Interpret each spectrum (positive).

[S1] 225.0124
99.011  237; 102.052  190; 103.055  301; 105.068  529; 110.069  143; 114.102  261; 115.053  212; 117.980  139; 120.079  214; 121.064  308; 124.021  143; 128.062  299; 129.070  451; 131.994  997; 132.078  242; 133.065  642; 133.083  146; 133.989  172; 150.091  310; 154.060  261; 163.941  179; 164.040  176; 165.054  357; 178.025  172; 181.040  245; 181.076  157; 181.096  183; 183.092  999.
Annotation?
Unknown. It comes off at 220 s.

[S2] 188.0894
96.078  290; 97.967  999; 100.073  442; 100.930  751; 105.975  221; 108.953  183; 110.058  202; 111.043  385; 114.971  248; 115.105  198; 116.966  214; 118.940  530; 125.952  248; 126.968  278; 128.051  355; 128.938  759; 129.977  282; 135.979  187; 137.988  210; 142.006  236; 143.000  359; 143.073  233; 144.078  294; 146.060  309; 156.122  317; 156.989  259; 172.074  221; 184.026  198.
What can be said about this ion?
Ion formula probably C8H14NO4+. A better scan would help confirm this. Some main peaks are unassigned, so the spectrum may be mixed. It comes off at 224 s.

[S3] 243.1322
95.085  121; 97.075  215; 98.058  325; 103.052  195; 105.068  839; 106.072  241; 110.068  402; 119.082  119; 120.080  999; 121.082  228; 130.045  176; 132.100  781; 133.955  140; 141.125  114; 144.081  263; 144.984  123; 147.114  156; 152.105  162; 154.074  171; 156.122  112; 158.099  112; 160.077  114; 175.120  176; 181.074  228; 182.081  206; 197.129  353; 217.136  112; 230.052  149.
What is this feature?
Likely formula C11H18N2O4 ([M+H]+, ion C11H19N2O4+). A better scan would help confirm this. Estimated probability 0.81. It comes off at 229 s.
Possible structures for C11H18N2O4 [M+H]+ (probability): Pyroglutamylleucine, CC(C)CC(NC(=O)C1CCC(=O)N1)C(=O)O, p=0.10; CC(C)CC1NC(=O)C(CCC(=O)O)NC1=O, p=0.04; other, p=0.86
Peak assignments: 182.081 = C9H12NO3+; 152.105 = C9H14NO+; 144.081 = C10H10N+; 141.125 = C9H17O+; 132.100 = C6H14NO2+; 120.080 = C8H10N+; 119.082 = C4H11N2O2+; 105.068 = C8H9+; 103.052 = C8H7+; 98.058 = C5H8NO+; 97.075 = C5H9N2+; 95.085 = C7H11+

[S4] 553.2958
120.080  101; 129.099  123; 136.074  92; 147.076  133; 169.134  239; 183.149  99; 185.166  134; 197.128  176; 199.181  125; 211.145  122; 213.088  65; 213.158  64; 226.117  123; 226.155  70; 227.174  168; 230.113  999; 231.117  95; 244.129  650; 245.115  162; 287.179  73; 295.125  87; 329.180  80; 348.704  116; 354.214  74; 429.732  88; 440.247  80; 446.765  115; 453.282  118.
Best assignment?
Small ions: 169.134 C9H17N2O+. It comes off at 264 s.

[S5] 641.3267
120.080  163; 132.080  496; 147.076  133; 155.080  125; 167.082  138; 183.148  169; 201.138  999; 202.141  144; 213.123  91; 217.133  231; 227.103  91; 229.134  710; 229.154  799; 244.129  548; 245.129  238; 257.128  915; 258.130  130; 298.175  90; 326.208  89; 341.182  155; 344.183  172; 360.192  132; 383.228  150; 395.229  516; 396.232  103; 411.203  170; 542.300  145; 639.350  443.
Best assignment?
No confident match or formula. It comes off at 325 s.

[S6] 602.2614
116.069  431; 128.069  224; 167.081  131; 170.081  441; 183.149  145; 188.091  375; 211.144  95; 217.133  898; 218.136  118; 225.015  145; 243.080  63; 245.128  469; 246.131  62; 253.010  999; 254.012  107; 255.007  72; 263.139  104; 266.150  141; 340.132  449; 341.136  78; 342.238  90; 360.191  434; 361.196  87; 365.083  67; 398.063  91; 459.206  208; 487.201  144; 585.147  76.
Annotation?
Likely formula C29H39N5O7S ([M+H]+, ion C29H40N5O7S+). Likely class: Polypeptides. A better scan would help confirm this. Estimated probability 0.93. It comes off at 343 s.
Possible structures for C29H39N5O7S [M+H]+ (probability): CSCCC(NC(=O)C1CCC(=O)N1)C(=O)N1CCCC1C(=O)NC(Cc1ccccc1)C(=O)N1CCCC1C(=O)O (in silico), p=0.19; other, p=0.81
Peak assignments: 398.063 = C20H16NO6S+; 183.149 = C10H19N2O+; 170.081 = C8H12NO3+; 128.069 = C6H10NO2+; 116.069 = C5H10NO2+

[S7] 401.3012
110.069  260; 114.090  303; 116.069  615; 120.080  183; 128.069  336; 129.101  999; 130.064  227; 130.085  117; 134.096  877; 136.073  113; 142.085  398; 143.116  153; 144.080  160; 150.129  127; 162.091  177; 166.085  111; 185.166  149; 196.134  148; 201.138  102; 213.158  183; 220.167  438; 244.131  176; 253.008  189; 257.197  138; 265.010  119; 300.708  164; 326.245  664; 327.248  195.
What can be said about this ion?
Small ions: 144.080 C10H10N+, 134.096 C9H12N+, 116.069 C5H10NO2+. It comes off at 353 s.

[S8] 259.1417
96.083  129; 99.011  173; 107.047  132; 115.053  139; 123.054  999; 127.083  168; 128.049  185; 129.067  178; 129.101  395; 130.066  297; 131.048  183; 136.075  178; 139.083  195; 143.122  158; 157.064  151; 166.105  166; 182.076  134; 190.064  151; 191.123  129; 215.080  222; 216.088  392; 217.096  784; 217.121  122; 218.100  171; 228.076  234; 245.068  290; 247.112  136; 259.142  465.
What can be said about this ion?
Likely lumizinone A, CC(C)Cc1ncc(Cc2ccc(O)cc2)[nH]c1=O (C15H18N2O2, [M+H]+). Estimated probability 0.83. It comes off at 355 s.
Possible structures for C15H18N2O2 [M+H]+ (probability): lumizinone A, CC(C)Cc1ncc(Cc2ccc(O)cc2)[nH]c1=O, p=0.83; other, p=0.17
Peak assignments: 259.142 = C15H19N2O2+ precursor; 217.121 = C14H17O2+; 217.096 = C12H13N2O2+; 215.080 = C12H11N2O2+; 157.064 = C11H9O+; 136.075 = C8H10NO+; 131.048 = C9H7O+; 129.101 = C6H13N2O+; 129.067 = C10H9+; 128.049 = C9H6N+; 123.054 = C6H7N2O+; 115.053 = C9H7+; 107.047 = C7H7O+ hydroxybenzyl

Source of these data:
Species: Xenorhabdus
Acquired on: impact
Preparation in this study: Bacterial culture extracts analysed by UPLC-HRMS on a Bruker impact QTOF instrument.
Title: Xenorhabdus Photorhabdus GoetheUni
